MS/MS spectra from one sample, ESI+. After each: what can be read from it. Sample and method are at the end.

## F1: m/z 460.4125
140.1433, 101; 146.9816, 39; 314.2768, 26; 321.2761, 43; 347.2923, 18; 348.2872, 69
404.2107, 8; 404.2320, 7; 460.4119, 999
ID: Best ion formula, uncertain: C30H54NO2+. A better scan would help confirm this. Elutes at 1204 s.

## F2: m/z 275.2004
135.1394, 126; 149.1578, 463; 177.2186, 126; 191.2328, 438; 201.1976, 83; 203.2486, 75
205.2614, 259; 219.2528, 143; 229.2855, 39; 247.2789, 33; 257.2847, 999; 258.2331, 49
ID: Ion formula C18H27O2+; adduct and structure open. A better scan would help confirm this. Much of the strong signal is not assigned to this ion. Elutes at 1207 s.

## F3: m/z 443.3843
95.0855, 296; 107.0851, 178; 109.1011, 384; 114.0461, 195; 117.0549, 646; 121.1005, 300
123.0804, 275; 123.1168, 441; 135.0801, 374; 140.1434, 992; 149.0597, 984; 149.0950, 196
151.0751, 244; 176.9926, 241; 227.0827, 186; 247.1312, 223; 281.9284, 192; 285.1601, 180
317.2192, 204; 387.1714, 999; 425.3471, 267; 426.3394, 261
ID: Small ions: 140.1434 C9H18N+, 123.1168 C9H15+, 117.0549 C5H9O3+, 109.1011 C8H13+, 107.0851 C8H11+, 95.0855 C7H11+. No confident formula. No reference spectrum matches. Elutes at 1209 s.

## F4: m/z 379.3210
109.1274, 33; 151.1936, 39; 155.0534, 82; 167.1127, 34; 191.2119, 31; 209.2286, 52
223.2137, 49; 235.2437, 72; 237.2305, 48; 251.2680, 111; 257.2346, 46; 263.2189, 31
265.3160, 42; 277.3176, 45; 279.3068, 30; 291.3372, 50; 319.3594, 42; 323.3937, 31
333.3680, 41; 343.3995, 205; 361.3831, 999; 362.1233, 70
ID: Ion formula C24H43O3+; adduct and structure open. A better scan would help confirm this. Much of the strong signal is not assigned to this ion. Elutes at 1213 s.

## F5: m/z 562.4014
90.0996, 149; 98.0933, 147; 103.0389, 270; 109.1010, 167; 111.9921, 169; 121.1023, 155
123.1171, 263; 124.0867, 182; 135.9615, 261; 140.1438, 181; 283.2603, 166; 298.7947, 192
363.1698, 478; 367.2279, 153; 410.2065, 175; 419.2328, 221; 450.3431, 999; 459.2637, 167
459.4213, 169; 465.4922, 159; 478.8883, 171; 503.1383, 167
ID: Small ions: 140.1438 C9H18N+, 123.1171 C9H15+, 121.1023 C9H13+, 109.1010 C8H13+, 103.0389 C4H7O3+. No confident formula. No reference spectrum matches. Elutes at 1216 s.

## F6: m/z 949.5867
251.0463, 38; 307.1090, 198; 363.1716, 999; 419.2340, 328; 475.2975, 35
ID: Best ion formula, uncertain: C56H87O8P2+. Estimated probability 0.68. Elutes at 1217 s.
Possible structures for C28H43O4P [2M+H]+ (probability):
- bis(2,4-ditert-butylphenyl) hydrogen phosphate, CC(C)(C)c1ccc(OP(=O)(O)Oc2ccc(C(C)(C)C)cc2C(C)(C)C)c(C(C)(C)C)c1 (30%)
- something else (70%)

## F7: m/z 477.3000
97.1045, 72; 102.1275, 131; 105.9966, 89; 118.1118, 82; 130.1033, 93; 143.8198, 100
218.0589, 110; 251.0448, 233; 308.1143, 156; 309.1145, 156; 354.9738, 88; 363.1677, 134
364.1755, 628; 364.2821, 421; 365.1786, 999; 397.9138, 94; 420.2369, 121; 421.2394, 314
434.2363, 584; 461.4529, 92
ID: Precursor loses C4H8 to 421.2394. Small ions: 102.1275 C6H16N+. No confident formula. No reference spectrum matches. Elutes at 1218 s.

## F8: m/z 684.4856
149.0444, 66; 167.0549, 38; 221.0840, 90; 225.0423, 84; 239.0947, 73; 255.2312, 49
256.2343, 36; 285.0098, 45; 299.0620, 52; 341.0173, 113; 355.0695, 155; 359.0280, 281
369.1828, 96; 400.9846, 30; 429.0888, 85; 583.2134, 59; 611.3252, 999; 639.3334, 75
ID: Likely siloxane background ion. Estimated probability 0.95. Elutes at 1219 s.

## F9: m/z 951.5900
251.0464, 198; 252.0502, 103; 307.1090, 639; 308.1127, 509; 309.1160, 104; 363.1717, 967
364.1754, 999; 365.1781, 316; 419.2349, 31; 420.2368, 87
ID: Best ion formula, uncertain: C56H87O8P2+. The selected precursor is its M+2 isotope peak. Estimated probability 0.50. Elutes at 1223 s.

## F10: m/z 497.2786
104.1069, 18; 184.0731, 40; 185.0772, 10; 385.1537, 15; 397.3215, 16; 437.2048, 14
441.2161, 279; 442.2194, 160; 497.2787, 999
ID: Tentatively bis(2,4-ditert-butylphenyl) hydrogen phosphate, CC(C)(C)c1ccc(OP(=O)(O)Oc2ccc(C(C)(C)C)cc2C(C)(C)C)c(C(C)(C)C)c1 (C28H43O4P, [M+Na]+). Another ion of the same compound would help confirm this. Estimated probability 0.53. Elutes at 1228 s.
Peaks:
- 497.2787 precursor
- 441.2161 C24H35NaO4P+ (C4H8 lost)
- 385.1537 C20H27NaO4P+ (C8H16 lost)

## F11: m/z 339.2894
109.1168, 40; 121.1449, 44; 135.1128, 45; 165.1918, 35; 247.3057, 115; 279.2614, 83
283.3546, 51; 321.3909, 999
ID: Ion formula C21H39O3+; adduct and structure open. A better scan would help confirm this. Much of the strong signal is not assigned to this ion. Elutes at 1231 s.

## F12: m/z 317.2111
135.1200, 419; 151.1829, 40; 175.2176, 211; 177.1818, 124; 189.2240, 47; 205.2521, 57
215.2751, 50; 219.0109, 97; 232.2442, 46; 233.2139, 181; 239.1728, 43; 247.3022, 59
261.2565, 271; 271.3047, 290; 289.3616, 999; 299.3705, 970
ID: Ion formula C20H29O3+; adduct and structure open. A better scan would help confirm this. Much of the strong signal is not assigned to this ion. Elutes at 1238 s.

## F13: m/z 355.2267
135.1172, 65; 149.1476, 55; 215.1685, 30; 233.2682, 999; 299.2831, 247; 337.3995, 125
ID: Ion formula C23H31O3+; adduct and structure open. A better scan would help confirm this. Much of the strong signal is not assigned to this ion. Elutes at 1238 s.

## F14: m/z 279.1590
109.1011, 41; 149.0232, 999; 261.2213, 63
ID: C16H23O4+; most likely C16H22O4 as [M+H]+. No structure assigned. Estimated probability 0.96. Elutes at 1239 s.
Peaks:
- 149.0232 C8H5O3+ (C8H18O lost)
- 109.1011 C8H13+ (C8H10O4 lost)
Possible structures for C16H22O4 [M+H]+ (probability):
- Dibutyl phthalate, CCCCOC(=O)c1ccccc1C(=O)OCCCC (30%)
- Diisobutyl phthalate, CC(C)COC(=O)c1ccccc1C(=O)OCC(C)C (7%)
- MEHP, CCCCC(CC)COC(=O)c1ccccc1C(=O)O (5%)
- something else (58%)

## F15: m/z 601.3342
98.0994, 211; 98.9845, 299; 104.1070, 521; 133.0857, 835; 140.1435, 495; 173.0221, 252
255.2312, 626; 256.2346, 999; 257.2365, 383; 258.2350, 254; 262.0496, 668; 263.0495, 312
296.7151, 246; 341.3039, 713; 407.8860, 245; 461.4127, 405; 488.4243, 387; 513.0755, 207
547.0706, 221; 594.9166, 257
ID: Ion formula C27H54O12P+; adduct and structure open. Another ion of the same compound would help confirm this. Elutes at 1245 s.

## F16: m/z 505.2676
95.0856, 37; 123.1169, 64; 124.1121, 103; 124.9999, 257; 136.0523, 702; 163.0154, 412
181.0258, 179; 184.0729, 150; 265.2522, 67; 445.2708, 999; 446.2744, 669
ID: Small ions: 124.1121 C8H14N+, 123.1169 C9H15+. Formula candidates: C23H42N2O8P+ (score 0.08, explains 100%). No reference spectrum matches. Elutes at 1248 s.

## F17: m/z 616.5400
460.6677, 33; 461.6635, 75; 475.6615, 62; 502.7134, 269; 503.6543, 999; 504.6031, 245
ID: Likely inorganic or metal-containing ion. Estimated probability 0.80. Elutes at 1250 s.

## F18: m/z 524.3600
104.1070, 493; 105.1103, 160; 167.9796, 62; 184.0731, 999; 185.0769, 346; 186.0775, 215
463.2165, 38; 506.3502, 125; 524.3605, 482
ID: Best ion formula, uncertain: C26H53NO7P+. The selected precursor is its M+2 isotope peak. Estimated probability 0.77. Elutes at 1250 s.

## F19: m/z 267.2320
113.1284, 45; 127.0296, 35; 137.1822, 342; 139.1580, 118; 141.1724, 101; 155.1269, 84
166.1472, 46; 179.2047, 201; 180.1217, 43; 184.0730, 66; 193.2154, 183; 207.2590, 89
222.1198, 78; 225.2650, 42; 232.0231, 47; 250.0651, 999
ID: Ion formula C17H31O2+; adduct and structure open. A better scan would help confirm this. Much of the strong signal is not assigned to this ion. Elutes at 1253 s.

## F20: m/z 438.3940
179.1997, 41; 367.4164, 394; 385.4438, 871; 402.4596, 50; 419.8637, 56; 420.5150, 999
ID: Ion formula C27H52NO3+; adduct and structure open. A better scan would help confirm this. Much of the strong signal is not assigned to this ion. Elutes at 1254 s.

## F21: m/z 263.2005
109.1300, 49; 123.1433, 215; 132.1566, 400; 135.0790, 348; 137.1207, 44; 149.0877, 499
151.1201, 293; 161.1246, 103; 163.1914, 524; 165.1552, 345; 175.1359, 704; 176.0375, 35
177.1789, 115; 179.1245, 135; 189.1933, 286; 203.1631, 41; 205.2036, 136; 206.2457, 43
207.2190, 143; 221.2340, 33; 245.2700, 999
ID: Ion formula C17H27O2+; adduct and structure open. A better scan would help confirm this. Much of the strong signal is not assigned to this ion. Elutes at 1256 s.

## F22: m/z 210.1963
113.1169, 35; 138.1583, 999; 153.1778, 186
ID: Ion formula C12H24N3+; adduct and structure open. A better scan would help confirm this. Much of the strong signal is not assigned to this ion. Elutes at 1259 s.

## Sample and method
Source: Homo sapiens
MS platform: LTQ Orbitrap Velos
Preparation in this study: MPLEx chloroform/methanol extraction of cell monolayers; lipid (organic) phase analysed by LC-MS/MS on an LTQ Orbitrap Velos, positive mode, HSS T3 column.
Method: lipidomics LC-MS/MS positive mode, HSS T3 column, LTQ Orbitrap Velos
Time: 48 h
Material: primary human airway epithelial cells
Treatment: icMERS-CoV infection
Data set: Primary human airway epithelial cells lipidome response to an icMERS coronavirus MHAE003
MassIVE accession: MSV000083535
